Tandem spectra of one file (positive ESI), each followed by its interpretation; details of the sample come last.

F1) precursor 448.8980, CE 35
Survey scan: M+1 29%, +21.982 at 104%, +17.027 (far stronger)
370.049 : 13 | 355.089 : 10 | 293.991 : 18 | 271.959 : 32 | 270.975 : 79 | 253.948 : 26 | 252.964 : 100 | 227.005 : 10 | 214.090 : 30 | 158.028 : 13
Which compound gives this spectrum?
Reads as inorganic or metal-containing ion. Estimated probability 0.80. Elutes at 887 s.

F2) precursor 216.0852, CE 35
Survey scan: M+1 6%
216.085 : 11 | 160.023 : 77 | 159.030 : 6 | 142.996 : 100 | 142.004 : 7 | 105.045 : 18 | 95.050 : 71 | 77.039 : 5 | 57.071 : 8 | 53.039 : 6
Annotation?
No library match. Formula: undetermined. Precursor loses C4H8 to 160.023. Fragments with one fitting formula: 105.045 C6H5N2+, 95.050 C6H7O+. Elutes at 890 s.

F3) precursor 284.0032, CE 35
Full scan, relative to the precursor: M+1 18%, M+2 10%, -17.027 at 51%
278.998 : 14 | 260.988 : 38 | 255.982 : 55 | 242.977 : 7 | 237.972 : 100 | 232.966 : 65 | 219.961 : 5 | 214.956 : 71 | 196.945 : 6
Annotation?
Reads as inorganic or metal-containing ion. Estimated probability 0.80. Elutes at 892 s.

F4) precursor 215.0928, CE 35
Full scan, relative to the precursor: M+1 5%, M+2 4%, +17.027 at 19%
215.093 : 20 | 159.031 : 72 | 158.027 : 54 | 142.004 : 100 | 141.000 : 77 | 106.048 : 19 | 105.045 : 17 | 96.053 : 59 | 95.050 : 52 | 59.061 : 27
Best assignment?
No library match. Formula: undetermined. Precursor loses C4H8 to 159.031. Fragments with one fitting formula: 105.045 C6H5N2+, 95.050 C6H7O+. Elutes at 902 s.

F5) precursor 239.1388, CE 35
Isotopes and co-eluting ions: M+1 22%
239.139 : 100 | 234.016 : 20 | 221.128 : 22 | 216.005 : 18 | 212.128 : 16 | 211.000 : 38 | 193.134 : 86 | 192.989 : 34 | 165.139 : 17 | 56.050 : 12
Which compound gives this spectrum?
Ion formula probably C12H19N2O3+. Estimated probability 0.71. Elutes at 907 s.
Peak formulas, by exact mass: 56.050 C3H6N+; 165.139 C10H17N2+ (loss of C2H2O3); 193.134 C11H17N2O+ (loss of CH2O2); 212.128 C11H18NO3+ (loss of HCN); 221.128 C12H17N2O2+ (loss of H2O); 239.139 precursor

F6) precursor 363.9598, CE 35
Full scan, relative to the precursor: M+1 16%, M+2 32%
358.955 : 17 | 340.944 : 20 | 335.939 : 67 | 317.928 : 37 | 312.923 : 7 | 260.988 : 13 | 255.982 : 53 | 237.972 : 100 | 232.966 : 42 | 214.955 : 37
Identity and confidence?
Reads as inorganic or metal-containing ion. Estimated probability 0.80. Elutes at 908 s.

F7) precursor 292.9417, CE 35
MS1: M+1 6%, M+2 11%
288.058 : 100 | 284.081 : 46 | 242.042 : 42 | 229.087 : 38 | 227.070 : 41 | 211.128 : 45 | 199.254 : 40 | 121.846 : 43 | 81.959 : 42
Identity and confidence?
Reads as inorganic or metal-containing ion. This scan alone may not settle the call. Estimated probability 0.78. Elutes at 908 s.

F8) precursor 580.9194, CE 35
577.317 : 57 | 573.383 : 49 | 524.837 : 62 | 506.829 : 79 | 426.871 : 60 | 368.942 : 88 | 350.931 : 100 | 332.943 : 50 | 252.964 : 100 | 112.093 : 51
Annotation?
Reads as inorganic or metal-containing ion. Estimated probability 0.65. Elutes at 909 s.

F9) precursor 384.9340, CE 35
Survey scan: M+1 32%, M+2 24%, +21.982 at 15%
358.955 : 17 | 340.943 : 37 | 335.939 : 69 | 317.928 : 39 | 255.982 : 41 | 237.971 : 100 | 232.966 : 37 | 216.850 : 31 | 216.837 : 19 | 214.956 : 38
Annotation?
Reads as inorganic or metal-containing ion. Estimated probability 0.80. Elutes at 912 s.

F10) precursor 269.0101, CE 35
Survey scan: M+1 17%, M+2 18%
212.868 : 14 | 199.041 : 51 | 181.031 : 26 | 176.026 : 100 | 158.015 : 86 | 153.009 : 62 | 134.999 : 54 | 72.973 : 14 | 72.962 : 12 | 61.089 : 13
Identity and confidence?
Reads as metal adduct ion. Estimated probability 0.51. Elutes at 912 s.

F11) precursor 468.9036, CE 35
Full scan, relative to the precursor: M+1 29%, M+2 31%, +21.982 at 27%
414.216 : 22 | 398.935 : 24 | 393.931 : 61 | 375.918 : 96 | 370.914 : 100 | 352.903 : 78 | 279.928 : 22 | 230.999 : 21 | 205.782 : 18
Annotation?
Reads as inorganic or metal-containing ion. Estimated probability 0.80. Elutes at 913 s.

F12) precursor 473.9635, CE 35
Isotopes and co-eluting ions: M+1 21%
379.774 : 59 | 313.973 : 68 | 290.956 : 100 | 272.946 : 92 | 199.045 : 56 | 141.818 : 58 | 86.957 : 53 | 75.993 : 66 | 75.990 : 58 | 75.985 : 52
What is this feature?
Reads as inorganic or metal-containing ion. Estimated probability 0.65. Elutes at 915 s.

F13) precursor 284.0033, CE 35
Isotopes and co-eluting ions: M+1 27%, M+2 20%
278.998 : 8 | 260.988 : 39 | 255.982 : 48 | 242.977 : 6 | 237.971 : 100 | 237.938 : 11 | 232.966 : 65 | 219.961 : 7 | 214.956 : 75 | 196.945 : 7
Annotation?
Reads as inorganic or metal-containing ion. Estimated probability 0.80. Elutes at 915 s.

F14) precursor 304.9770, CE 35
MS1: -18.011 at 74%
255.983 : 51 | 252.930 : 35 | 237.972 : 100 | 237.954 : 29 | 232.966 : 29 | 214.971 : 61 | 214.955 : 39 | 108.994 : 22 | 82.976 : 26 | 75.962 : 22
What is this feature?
Reads as inorganic or metal-containing ion. Estimated probability 0.65. Elutes at 917 s.

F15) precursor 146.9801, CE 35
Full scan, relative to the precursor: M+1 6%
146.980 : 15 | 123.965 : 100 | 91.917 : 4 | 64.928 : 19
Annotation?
Reads as inorganic or metal-containing ion. Estimated probability 0.65. Elutes at 918 s.

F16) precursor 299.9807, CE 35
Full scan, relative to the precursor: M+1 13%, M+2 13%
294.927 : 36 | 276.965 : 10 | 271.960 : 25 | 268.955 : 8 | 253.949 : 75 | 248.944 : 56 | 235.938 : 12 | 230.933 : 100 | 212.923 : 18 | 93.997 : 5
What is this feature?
Reads as inorganic or metal-containing ion. Estimated probability 0.80. Elutes at 918 s.

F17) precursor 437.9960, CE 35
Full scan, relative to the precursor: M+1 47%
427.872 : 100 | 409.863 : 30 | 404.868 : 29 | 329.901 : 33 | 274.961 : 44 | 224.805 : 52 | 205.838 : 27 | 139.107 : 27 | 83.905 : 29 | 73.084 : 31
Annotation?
Reads as inorganic or metal-containing ion. Estimated probability 0.65. Elutes at 919 s.

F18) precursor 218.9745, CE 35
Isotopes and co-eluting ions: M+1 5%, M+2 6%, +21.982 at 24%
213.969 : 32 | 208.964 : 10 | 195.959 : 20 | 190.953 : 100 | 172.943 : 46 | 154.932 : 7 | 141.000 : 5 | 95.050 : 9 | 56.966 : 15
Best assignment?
Reads as inorganic or metal-containing ion. Estimated probability 0.80. Elutes at 919 s.

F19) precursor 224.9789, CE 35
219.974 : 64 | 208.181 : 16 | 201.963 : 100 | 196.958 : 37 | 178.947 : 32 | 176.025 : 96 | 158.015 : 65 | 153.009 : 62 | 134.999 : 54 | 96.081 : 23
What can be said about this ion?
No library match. Formula: undetermined. The spectrum may be mixed. Elutes at 922 s.

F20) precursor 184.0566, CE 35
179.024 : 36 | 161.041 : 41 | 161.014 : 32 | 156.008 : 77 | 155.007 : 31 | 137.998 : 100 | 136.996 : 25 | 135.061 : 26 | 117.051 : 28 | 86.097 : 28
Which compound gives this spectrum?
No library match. Formula: undetermined. The spectrum may be mixed. Elutes at 923 s.

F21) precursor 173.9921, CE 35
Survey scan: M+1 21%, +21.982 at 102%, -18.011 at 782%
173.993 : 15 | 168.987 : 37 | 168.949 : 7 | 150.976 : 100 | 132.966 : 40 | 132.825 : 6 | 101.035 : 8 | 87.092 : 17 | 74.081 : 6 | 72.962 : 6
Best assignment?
Reads as inorganic or metal-containing ion. Estimated probability 0.80. Elutes at 926 s.

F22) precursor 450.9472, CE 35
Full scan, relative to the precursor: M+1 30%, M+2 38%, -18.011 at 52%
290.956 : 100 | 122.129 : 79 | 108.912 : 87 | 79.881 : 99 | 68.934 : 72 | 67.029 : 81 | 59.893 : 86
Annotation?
Reads as inorganic or metal-containing ion. Estimated probability 0.65. Elutes at 926 s.

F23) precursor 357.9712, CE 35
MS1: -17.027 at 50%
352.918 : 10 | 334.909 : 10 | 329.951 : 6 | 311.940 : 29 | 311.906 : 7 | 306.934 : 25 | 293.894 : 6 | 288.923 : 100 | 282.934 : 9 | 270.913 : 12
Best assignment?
Reads as inorganic or metal-containing ion. Estimated probability 0.80. Elutes at 927 s.

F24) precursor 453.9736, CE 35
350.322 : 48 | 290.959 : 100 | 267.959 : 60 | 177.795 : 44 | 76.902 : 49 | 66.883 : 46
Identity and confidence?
Reads as inorganic or metal-containing ion. Estimated probability 0.65. Elutes at 931 s.

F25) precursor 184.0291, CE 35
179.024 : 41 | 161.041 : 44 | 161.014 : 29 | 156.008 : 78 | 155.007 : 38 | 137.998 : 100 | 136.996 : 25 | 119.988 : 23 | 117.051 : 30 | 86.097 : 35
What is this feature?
Probably not a sample metabolite as such: iron adduct ion, FeC6H12N2O+. Estimated probability 0.80. The spectrum may be mixed. Elutes at 932 s.

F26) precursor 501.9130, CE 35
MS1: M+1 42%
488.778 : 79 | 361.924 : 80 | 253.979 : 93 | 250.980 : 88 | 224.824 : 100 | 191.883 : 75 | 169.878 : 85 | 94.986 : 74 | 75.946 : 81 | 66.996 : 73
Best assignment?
Reads as inorganic or metal-containing ion. Estimated probability 0.65. Elutes at 932 s.

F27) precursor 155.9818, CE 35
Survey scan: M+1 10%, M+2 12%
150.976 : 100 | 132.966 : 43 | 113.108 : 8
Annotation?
Reads as inorganic or metal-containing ion. Estimated probability 0.80. Elutes at 937 s.

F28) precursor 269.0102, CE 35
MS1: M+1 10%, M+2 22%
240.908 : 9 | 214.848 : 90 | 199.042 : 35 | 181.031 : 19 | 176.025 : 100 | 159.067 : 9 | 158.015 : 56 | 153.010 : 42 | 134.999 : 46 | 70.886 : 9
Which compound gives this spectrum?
Reads as metal adduct ion. Estimated probability 0.51. Elutes at 941 s.

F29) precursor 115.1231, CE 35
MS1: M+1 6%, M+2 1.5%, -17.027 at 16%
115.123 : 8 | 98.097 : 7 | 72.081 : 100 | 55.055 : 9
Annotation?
Ion C6H15N2+, likely [M+H]+ of C6H14N2; structure open. Estimated probability 0.74. Elutes at 942 s.
Chance of each structure for C6H14N2 [M+H]+: 2,4,5-trimethylimidazolidine, CC1NC(C)C(C)N1 0.05; 2-methyl-1,3-diazepane, CC1NCCCCN1 0.04; N'-ethenylbutane-1,4-diamine, C=CNCCCCN 0.04; 2-(aziridin-1-yl)-2-methylpropan-1-amine, CC(C)(CN)N1CC1 0.03; none of these 0.84
Peak formulas, by exact mass: 55.055 C4H7+ (loss of C2H8N2); 72.081 C4H10N+ (loss of C2H5N); 98.097 C6H12N+ (loss of NH3); 115.123 precursor

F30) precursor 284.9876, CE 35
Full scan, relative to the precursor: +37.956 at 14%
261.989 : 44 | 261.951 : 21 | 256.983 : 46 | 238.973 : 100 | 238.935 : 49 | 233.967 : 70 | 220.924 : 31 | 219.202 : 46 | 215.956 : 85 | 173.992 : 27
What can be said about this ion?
Reads as inorganic or metal-containing ion. Estimated probability 0.80. Elutes at 943 s.

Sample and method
Mass spectrometer: Q Exactive
This injection: run type: pooled QC; method: HILIC positive mode DDA; chromatography: HILIC; SeQuant ZIC- pHILIC (150 x 2.1mm,5um); material: Marine particulate matter
Data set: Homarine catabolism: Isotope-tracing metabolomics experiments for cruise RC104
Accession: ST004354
